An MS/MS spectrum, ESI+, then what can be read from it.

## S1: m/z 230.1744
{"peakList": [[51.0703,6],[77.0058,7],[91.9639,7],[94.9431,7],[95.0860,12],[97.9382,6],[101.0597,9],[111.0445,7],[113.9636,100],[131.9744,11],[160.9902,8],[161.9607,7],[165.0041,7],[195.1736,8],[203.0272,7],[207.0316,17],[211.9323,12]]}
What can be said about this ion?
Ion formula probably C12H24NO3+. Some main peaks are unassigned, so the spectrum may be mixed. Eluted at 44 s.

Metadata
The study covers: Bacteria, Fungi
MS platform: Q Exactive Plus
Preparation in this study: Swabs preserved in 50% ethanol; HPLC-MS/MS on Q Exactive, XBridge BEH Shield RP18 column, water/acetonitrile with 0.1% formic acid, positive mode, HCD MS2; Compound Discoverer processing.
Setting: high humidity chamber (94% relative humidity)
Material: building material coupon swab
Data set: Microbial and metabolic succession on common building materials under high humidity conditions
